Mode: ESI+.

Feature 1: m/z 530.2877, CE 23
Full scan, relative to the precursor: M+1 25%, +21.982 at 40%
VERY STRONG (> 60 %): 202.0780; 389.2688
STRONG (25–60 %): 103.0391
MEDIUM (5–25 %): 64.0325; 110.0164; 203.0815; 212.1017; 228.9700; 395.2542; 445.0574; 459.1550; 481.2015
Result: Tentative composition C26H45NO8P+. This scan alone may not settle the call. Retention time: 4.4 min.
Assigned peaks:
- 103.0391: C4H7O3+
- 389.2688: C24H37O4+

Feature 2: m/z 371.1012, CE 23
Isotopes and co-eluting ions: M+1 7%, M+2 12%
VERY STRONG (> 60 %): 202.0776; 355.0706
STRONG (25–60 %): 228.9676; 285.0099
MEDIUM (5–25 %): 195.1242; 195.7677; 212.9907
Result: Reads as siloxane background ion. This scan alone may not settle the call. Retention time: 4.4 min.

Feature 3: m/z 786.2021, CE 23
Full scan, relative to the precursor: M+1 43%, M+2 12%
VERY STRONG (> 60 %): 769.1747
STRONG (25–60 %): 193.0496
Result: Likely O=C1OCCOC(=O)c2ccc(cc2)C(=O)OCCOC(=O)c2ccc(cc2)C(=O)OCCOC(=O)c2ccc(cc2)C(=O)OCCOC(=O)c2ccc1cc2 (C40H32O16, [M+NH4]+). Retention time: 4.4 min.
Assigned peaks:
- 193.0496: C10H9O4+
- 769.1747: C40H33O16+
Structure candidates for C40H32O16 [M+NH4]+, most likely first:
- O=C1OCCOC(=O)c2ccc(cc2)C(=O)OCCOC(=O)c2ccc(cc2)C(=O)OCCOC(=O)c2ccc(cc2)C(=O)OCCOC(=O)c2ccc1cc2, p=72%
- something else, p=28%

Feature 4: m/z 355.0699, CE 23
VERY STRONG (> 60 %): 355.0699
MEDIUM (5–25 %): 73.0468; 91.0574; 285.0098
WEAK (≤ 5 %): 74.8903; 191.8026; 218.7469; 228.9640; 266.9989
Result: Reads as siloxane background ion. Retention time: 4.4 min.

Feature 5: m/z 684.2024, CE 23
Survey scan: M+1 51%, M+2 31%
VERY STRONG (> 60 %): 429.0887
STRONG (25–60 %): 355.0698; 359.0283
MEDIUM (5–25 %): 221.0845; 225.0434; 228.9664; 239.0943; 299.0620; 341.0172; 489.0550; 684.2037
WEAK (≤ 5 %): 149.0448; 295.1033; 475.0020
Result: Reads as siloxane background ion. Retention time: 4.4 min.

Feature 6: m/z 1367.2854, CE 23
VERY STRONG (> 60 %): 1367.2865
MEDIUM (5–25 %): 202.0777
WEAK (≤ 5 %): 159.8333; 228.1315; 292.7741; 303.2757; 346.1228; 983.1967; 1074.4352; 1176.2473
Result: [M+Na]+ of C70H56O28; a weak lead is O=C1OCCOC(=O)c2ccc(cc2)C(=O)OCCOC(=O)c2ccc(cc2)C(=O)OCCOC(=O)c2ccc(cc2)C(=O)OCCOC(=O)c2ccc(cc2)C(=O)OCCOC(=O)c2ccc(cc2)C(=O)OCCOC(=O)c2ccc(cc2)C(=O)OCCOC(=O)c2ccc1cc2 or something close to it. Another ion of the same compound would help confirm this. Retention time: 4.4 min.
Assigned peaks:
- 202.0777: C16H10+•
- 1367.2865: C70H56NaO28+ precursor

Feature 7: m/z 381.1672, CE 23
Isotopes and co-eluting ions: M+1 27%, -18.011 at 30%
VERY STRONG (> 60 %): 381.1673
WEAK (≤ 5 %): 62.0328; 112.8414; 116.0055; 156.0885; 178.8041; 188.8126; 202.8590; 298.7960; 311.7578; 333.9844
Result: Tentative composition C21H26NaO5+. Another ion of the same compound would help confirm this. Retention time: 4.4 min.

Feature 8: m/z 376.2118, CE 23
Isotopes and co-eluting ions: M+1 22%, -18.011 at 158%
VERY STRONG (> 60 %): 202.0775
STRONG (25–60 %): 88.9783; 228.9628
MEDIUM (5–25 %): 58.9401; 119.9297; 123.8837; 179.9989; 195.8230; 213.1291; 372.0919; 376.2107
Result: Tentative composition C21H30NO5+. Another ion of the same compound would help confirm this. Retention time: 4.4 min.

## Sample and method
Sample origin: Homo sapiens
Acquired on: Thermo Orbitrap Exploris 240
Preparation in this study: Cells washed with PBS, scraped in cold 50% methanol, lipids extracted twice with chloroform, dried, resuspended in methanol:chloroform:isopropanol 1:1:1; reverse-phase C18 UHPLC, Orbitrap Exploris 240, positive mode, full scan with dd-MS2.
Strain: HFF-hTERT fibroblasts
Treatment: HCMV infection (TB40/E-GFP)
Material: cultured fibroblast cells
Time: 72 hours post infection
Dataset: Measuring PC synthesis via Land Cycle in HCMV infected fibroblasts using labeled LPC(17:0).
